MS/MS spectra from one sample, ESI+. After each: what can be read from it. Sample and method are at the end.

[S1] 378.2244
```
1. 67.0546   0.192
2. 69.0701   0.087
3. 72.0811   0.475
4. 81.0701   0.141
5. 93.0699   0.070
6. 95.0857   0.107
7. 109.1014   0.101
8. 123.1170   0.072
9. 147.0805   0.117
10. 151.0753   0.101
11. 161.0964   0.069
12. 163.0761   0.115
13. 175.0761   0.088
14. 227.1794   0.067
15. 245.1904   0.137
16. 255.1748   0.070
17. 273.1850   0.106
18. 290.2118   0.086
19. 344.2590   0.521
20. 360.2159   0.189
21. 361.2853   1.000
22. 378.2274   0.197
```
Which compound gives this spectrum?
Small ions: 123.1170 C9H15+, 109.1014 C8H13+, 95.0857 C7H11+, 93.0699 C7H9+, 81.0701 C6H9+, 72.0811 C4H10N+, 69.0701 C5H9+, 67.0546 C5H7+. It comes off at 272 s.

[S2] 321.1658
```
1. 81.0702   0.170 C6H9+
2. 93.0700   0.173 C7H9+
3. 95.0492   0.158 C6H7O+
4. 95.0856   0.218 C7H11+
5. 101.0599   0.137 C5H9O2+
6. 105.0698   0.077 C8H9+
7. 107.0855   0.146 C8H11+
8. 109.0649   0.138 C7H9O+
9. 109.1014   0.157 C8H13+
10. 119.0857   0.065 C9H11+
11. 121.1013   0.191 C9H13+
12. 123.1170   0.191 C9H15+
13. 133.1013   0.057 C10H13+
14. 138.0914   0.176 C8H12NO+
15. 147.1166   0.055 C11H15+
16. 161.0959   0.059 C11H13O+
17. 184.0973   0.064 C9H14NO3+
18. 196.0972   0.418 C10H14NO3+
19. 213.0800   0.067
20. 257.0707   0.176
21. 304.1532   0.085
22. 321.1674   1.000 C13H25N2O7+ precursor
```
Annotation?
Ion formula probably C13H25N2O7+. This spectrum alone may not be enough to confirm it. (p = 0.66). It comes off at 205 s.

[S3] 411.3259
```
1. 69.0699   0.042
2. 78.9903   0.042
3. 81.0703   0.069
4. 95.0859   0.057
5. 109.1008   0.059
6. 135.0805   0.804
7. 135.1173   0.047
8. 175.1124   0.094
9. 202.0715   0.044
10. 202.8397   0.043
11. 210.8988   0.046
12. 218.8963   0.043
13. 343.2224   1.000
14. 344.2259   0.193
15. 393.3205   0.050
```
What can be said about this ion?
Small ions: 135.0805 C9H11O+, 109.1008 C8H13+, 95.0859 C7H11+, 81.0703 C6H9+. It comes off at 392 s.

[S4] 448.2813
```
1. 55.0547   0.027 C4H7+
2. 67.0546   0.048 C5H7+
3. 70.0654   0.047 C4H8N+
4. 74.0715   0.047
5. 81.0701   0.052 C6H9+
6. 84.0811   0.088 C5H10N+
7. 86.0967   0.152 C5H12N+
8. 91.0541   0.060 C7H7+
9. 93.0700   0.048 C7H9+
10. 95.0606   0.051 C5H7N2+
11. 95.0856   0.063 C7H11+
12. 105.0702   0.040 C8H9+
13. 110.0715   0.558 C5H8N3+
14. 112.0869   0.073 C5H10N3+
15. 128.9880   0.033
16. 131.0858   0.044 C10H11+
17. 133.1008   0.037 C10H13+
18. 156.0770   0.271 C6H10N3O2+
19. 230.2554   0.039
20. 402.2764   0.245 C23H36N3O3+ (loss of CH2O2)
21. 430.2184   0.067
22. 448.2817   1.000 C24H38N3O5+ precursor
```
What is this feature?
Tentatively the lipid FA 18:3;O2 amide of histidine (C24H37N3O5, [M+H]+). (p = 0.51). It comes off at 223 s.

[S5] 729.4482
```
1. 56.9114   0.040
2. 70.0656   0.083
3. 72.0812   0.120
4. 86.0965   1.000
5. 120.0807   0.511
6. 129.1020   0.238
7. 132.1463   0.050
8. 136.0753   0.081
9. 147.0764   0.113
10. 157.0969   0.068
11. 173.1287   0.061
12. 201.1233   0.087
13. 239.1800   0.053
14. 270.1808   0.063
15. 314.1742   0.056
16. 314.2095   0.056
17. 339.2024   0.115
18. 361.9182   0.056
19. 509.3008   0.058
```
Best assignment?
Small ions: 173.1287 C8H17N2O2+, 147.0764 C5H11N2O3+, 120.0807 C8H10N+, 86.0965 C5H12N+, 72.0812 C4H10N+, 70.0656 C4H8N+. It comes off at 218 s.

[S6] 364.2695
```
1. 67.0550   0.141 C5H7+
2. 68.0330   0.127
3. 79.0544   0.174 C6H7+
4. 81.0702   0.211 C6H9+
5. 84.0805   0.142
6. 93.0702   0.184 C7H9+
7. 95.0856   0.273 C7H11+
8. 105.0704   0.128 C8H9+
9. 109.1015   0.296 C8H13+
10. 119.0854   0.215 C9H11+
11. 119.1590   0.132
12. 121.1009   0.237 C9H13+
13. 133.1010   0.154 C10H13+
14. 145.1018   0.211 C11H13+
15. 156.1022   0.322 C8H14NO2+
16. 157.1016   0.208 C12H13+
17. 166.1586   0.202 C11H20N+
18. 257.1896   0.163
19. 275.2006   1.000 C18H27O2+ (loss of H11NO4)
20. 293.2110   0.834 C18H29O3+ (loss of H9NO3)
21. 303.0463   0.156
```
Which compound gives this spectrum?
Composition C18H38NO6+; not identified further. A better scan would help confirm this. (p = 0.94). It comes off at 251 s.

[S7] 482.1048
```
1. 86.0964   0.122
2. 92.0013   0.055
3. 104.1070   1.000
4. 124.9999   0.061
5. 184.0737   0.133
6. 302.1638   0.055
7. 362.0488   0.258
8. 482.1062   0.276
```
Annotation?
Small ions: 104.1070 C5H14NO+, 86.0964 C5H12N+. It comes off at 384 s.

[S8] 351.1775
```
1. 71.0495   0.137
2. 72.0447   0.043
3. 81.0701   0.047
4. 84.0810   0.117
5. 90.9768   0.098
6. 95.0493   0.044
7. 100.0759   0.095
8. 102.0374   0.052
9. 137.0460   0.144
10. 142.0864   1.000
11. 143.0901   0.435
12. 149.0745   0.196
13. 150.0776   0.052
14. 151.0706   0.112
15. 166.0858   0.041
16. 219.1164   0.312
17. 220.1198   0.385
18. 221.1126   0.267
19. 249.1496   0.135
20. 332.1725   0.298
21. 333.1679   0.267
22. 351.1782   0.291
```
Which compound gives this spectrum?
Precursor loses H2O to 333.1679. Small ions: 142.0864 C7H12NO2+, 100.0759 C5H10NO+, 84.0810 C5H10N+, 71.0495 C4H7O+. It comes off at 205 s.

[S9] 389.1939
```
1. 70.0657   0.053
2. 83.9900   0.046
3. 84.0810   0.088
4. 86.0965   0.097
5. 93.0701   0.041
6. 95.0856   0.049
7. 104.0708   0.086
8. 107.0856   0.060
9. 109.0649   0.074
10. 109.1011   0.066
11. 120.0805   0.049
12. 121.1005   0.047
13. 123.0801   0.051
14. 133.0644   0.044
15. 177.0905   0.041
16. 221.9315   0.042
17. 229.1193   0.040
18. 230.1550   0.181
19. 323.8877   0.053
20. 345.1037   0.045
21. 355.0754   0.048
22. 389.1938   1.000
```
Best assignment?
Small ions: 121.1005 C9H13+, 120.0805 C8H10N+, 109.1011 C8H13+, 109.0649 C7H9O+, 107.0856 C8H11+, 104.0708 C4H10NO2+, 95.0856 C7H11+, 93.0701 C7H9+, 86.0965 C5H12N+, 84.0810 C5H10N+, 70.0657 C4H8N+. It comes off at 205 s.
